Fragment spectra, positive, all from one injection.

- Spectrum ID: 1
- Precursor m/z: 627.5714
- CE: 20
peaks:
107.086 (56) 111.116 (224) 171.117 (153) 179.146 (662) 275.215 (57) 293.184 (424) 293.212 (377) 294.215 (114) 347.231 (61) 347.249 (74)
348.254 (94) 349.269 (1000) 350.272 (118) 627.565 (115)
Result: Fragments with one fitting formula: 171.117 C13H15+, 111.116 C8H15+, 107.086 C8H11+. Formula: undetermined. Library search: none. Eluted at 7.0 min.

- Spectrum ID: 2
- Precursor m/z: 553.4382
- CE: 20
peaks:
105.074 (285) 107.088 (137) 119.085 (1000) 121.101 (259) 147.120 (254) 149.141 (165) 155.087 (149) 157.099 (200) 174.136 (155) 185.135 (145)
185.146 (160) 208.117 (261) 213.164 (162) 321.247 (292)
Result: Tentative composition C40H57O+. This scan alone may not settle the call. Some main peaks are unassigned, so the spectrum may be mixed. Eluted at 6.5 min.

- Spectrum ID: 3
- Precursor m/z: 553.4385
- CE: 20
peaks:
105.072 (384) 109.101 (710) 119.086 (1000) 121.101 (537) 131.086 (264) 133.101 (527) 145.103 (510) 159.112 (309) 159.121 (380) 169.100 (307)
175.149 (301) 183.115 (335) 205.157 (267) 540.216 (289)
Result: Tentative composition C40H57O+. This scan alone may not settle the call. Some main peaks are unassigned, so the spectrum may be mixed. Eluted at 6.4 min.

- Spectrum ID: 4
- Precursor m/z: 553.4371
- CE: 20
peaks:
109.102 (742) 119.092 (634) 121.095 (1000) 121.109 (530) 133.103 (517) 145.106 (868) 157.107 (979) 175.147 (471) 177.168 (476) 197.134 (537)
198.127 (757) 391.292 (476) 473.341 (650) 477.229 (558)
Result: Tentative composition C40H57O+. This scan alone may not settle the call. Some main peaks are unassigned, so the spectrum may be mixed. Eluted at 6.5 min.

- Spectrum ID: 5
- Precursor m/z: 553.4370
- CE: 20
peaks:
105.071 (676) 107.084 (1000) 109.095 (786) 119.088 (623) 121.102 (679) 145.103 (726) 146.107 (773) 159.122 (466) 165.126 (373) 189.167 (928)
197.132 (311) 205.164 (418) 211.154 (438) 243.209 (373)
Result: Tentative composition C40H57O+. This scan alone may not settle the call. Some main peaks are unassigned, so the spectrum may be mixed. Eluted at 6.5 min.

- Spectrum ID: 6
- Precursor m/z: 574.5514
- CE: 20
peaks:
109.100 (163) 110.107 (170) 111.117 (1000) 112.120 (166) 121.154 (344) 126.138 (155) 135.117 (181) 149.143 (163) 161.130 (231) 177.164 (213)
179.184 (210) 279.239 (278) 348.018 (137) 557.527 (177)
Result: Precursor loses NH3 to 557.527. Tentative composition C38H72NO2+. This scan alone may not settle the call. Eluted at 6.9 min.
Chance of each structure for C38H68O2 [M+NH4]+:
CCCCCCCCC(=O)OC1CCC2(C)C(CCC3C2CCC2(C)C(C(C)CCC(CC)C(C)C)CCC32)C1 0.14
CCCCCCCCC(=O)OC1CCC2(C)C(CCC3C2CCC2(C)C(C(C)CCCCCCCC)CCC32)C1 0.05
something else 0.81

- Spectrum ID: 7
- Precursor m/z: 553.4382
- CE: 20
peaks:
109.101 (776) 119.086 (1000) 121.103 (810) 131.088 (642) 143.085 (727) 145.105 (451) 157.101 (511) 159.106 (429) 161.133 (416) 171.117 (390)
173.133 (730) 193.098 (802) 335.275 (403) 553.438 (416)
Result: Tentatively beta-Cryptoxanthin, CC(C=CC=C(C)C=CC1=C(C)CCCC1(C)C)=CC=CC=C(C)C=CC=C(C)C=CC1=C(C)CC(O)CC1(C)C or a related isomer (C40H56O, [M+H]+). This scan alone may not settle the call. Eluted at 6.5 min.
Chance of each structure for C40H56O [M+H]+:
Rubixanthin, CC(C)=CCCC(C)=CC=CC(C)=CC=CC(C)=CC=CC=C(C)C=CC=C(C)C=CC1=C(C)CC(O)CC1(C)C 0.10
beta-Cryptoxanthin, CC(C=CC=C(C)C=CC1=C(C)CCCC1(C)C)=CC=CC=C(C)C=CC=C(C)C=CC1=C(C)CC(O)CC1(C)C 0.07
Zeinoxanthin, CC(C=CC=C(C)C=CC1=C(C)CC(O)CC1(C)C)=CC=CC=C(C)C=CC=C(C)C=CC1C(C)=CCCC1(C)C 0.06
something else 0.77

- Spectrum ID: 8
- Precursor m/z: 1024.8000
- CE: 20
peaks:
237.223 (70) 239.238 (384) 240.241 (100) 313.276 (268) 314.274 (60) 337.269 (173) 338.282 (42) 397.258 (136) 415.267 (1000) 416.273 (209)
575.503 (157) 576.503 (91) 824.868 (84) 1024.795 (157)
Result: Tentatively CCCCCC=CCC=CCCCCCCCC(=O)OCC(COC1OC(C(=O)O)C(O)C(O)C1OC(=O)CCCCCCCCCCCCCCC)OC(=O)CCCCCCCCCCCCCCC or a related isomer (C59H106O12, [M+NH4]+). Class: Organooxygen compounds. Eluted at 6.4 min.
Chance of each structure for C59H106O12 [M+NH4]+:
CCCCCC=CCC=CCCCCCCCC(=O)OCC(COC1OC(C(=O)O)C(O)C(O)C1OC(=O)CCCCCCCCCCCCCCC)OC(=O)CCCCCCCCCCCCCCC 0.50
CCCCCC=CCC=CCCCCCCCC(=O)OC(COC(=O)CCCCCCCCCCCCCCC)COC1OC(C(=O)O)C(O)C(O)C1OC(=O)CCCCCCCCCCCCCCC (in silico) 0.03
something else 0.47

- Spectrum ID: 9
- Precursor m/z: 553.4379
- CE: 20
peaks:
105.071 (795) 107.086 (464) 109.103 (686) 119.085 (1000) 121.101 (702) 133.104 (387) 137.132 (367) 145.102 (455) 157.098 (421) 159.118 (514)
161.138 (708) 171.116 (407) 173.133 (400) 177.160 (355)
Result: Ion C40H57O+, likely [M+H]+ of C40H56O; structure open. Eluted at 6.5 min.

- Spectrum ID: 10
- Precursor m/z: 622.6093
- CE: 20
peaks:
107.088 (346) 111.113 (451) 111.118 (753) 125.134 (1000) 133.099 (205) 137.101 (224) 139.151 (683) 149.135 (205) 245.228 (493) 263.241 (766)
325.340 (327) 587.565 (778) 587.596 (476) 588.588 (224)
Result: Fragments with one fitting formula: 111.118 C8H15+. Formula: undetermined. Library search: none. Eluted at 6.7 min.

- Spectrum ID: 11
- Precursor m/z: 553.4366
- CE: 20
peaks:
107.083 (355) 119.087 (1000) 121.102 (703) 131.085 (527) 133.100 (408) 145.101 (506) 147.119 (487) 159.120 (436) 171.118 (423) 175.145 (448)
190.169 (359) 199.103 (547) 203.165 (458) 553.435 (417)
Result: Tentative composition C40H57O+. This scan alone may not settle the call. Some main peaks are unassigned, so the spectrum may be mixed. Eluted at 6.5 min.

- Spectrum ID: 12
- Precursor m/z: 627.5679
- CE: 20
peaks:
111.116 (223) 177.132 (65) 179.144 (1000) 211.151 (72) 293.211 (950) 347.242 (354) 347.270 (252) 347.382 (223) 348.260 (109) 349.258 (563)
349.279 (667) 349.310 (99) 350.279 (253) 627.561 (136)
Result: Fragments with one fitting formula: 111.116 C8H15+. Tentative formulas, best first: C37H75N2O5+ 0.08. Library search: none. Eluted at 7.0 min.

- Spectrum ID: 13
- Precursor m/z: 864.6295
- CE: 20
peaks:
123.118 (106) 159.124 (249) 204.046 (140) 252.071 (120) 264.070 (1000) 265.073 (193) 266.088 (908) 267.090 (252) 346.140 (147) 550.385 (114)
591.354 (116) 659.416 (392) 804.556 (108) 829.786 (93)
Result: Fragments with one fitting formula: 123.118 C9H15+. Formula: undetermined. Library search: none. Eluted at 6.9 min.

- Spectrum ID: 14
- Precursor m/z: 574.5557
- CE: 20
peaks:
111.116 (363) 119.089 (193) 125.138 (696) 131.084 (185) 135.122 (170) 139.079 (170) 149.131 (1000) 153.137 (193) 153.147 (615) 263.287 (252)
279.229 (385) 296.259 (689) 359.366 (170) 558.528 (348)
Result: Tentative composition C38H72NO2+. This scan alone may not settle the call. Some main peaks are unassigned, so the spectrum may be mixed. Eluted at 6.9 min.

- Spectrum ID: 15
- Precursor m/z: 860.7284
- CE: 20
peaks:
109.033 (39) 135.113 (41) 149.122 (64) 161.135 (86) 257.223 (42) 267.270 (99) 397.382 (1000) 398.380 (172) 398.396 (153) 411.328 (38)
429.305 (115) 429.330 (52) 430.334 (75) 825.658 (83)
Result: Main product ions: 430.334 C27H44NO3+, 398.396 C25H52NO2+, 398.380 C28H48N+, 397.382 C29H49+, 267.270 C18H35O+. Tentatively CCCCCCCCCCCCCCCCCC(=O)OCC1OC(OC2CCC3(C)C(=CCC4C3CCC3(C)C(C(C)CCC(CC)C(C)C)CCC43)C2)C(O)C(O)C1O or a related isomer (C53H94O7, [M+NH4]+). Class: Steroids and steroid derivatives. Eluted at 6.6 min.
Chance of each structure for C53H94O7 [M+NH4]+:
CCCCCCCCCCCCCCCCCC(=O)OCC1OC(OC2CCC3(C)C(=CCC4C3CCC3(C)C(C(C)CCC(CC)C(C)C)CCC43)C2)C(O)C(O)C1O 0.52
something else 0.48

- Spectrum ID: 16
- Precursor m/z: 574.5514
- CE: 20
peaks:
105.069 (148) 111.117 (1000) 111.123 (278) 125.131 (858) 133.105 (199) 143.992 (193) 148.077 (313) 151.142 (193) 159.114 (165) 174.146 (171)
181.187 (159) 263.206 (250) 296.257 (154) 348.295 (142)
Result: Tentative composition C38H72NO2+. This scan alone may not settle the call. Some main peaks are unassigned, so the spectrum may be mixed. Eluted at 6.9 min.

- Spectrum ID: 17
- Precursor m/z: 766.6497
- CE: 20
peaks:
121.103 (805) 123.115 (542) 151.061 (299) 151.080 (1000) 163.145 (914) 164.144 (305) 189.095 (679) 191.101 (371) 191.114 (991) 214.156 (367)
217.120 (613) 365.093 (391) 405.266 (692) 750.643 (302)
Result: Fragments with one fitting formula: 164.144 C11H18N+. Formula: undetermined. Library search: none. Eluted at 7.0 min.

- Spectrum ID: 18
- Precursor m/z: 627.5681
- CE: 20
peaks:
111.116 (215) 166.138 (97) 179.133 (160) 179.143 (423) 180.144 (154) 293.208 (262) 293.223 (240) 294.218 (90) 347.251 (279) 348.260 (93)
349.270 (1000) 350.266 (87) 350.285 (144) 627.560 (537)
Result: Fragments with one fitting formula: 111.116 C8H15+. Tentative formulas, best first: C37H75N2O5+ 0.12. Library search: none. Eluted at 7.0 min.

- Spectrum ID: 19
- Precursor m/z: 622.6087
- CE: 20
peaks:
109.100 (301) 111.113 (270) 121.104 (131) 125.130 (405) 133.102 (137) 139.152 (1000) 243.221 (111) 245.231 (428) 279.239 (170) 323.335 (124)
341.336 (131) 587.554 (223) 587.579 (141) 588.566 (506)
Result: Fragments with one fitting formula: 133.102 C10H13+. Formula: undetermined. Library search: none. Eluted at 6.7 min.

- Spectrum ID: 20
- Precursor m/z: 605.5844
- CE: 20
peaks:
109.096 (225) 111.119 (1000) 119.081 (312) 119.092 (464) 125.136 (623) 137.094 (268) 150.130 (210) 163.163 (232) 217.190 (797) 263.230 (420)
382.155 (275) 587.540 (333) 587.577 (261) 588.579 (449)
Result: Precursor loses H2O to 587.577. Formula: undetermined. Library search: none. Eluted at 6.7 min.

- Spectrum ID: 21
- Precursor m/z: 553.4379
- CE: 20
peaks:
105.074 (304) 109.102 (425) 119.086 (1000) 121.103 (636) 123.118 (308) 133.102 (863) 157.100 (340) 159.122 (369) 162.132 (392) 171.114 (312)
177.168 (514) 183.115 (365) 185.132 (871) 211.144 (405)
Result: Tentative composition C40H57O+. This scan alone may not settle the call. Some main peaks are unassigned, so the spectrum may be mixed. Eluted at 6.5 min.

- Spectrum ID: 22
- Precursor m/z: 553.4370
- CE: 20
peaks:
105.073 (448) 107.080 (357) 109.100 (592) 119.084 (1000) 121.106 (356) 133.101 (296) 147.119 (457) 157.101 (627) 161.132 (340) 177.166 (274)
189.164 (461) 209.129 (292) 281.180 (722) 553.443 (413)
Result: Tentative composition C40H57O+. This scan alone may not settle the call. Some main peaks are unassigned, so the spectrum may be mixed. Eluted at 6.5 min.

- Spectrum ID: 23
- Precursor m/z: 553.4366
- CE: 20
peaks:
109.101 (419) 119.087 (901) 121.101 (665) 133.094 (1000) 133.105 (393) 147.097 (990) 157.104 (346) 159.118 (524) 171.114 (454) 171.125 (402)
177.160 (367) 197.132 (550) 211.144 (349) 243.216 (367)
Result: Tentative composition C40H57O+. This scan alone may not settle the call. Some main peaks are unassigned, so the spectrum may be mixed. Eluted at 6.5 min.

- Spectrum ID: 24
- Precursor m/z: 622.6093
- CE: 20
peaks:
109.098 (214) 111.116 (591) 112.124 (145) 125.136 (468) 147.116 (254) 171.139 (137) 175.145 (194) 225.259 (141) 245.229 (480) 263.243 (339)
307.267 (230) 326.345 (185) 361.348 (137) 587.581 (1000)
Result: Fragments with one fitting formula: 111.116 C8H15+. Formula: undetermined. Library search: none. Eluted at 6.7 min.

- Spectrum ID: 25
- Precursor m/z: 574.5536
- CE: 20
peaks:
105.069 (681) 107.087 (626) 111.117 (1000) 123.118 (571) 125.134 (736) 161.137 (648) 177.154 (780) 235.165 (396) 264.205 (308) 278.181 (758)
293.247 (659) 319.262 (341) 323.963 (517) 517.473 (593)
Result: Tentative composition C38H72NO2+. This scan alone may not settle the call. Some main peaks are unassigned, so the spectrum may be mixed. Eluted at 6.9 min.

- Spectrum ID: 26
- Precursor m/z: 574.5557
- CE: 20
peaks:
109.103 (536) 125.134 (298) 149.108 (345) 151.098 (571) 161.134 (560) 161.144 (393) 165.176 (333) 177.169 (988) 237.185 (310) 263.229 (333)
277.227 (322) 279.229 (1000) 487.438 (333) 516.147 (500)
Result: Tentative composition C38H72NO2+. This scan alone may not settle the call. Some main peaks are unassigned, so the spectrum may be mixed. Eluted at 6.9 min.

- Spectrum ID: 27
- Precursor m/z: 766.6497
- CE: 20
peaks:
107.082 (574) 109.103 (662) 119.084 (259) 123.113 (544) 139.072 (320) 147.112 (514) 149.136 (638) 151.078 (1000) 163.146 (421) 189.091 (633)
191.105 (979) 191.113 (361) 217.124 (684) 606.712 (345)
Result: Fragments with one fitting formula: 109.103 C8H13+. Formula: undetermined. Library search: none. Eluted at 7.0 min.

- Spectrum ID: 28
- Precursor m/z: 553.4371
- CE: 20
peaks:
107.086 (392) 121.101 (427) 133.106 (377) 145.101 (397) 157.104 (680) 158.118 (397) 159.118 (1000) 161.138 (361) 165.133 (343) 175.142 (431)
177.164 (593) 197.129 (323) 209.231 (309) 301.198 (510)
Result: Tentative composition C40H57O+. This scan alone may not settle the call. Some main peaks are unassigned, so the spectrum may be mixed. Eluted at 6.5 min.

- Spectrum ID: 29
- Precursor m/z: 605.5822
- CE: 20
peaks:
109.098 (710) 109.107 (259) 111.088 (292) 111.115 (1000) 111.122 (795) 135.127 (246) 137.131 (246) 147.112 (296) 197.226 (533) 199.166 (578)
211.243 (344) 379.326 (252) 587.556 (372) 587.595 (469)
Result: Fragments with one fitting formula: 111.115 C8H15+. Formula: undetermined. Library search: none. Eluted at 6.7 min.

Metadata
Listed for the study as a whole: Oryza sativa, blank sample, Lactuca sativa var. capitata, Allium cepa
Instrument: Waters Xevo G2 Q-Tof
Sample: organism: Lactuca sativa var. crispa; tissue: leaf, stem; growth med: soil (promix and vermiculite)
Data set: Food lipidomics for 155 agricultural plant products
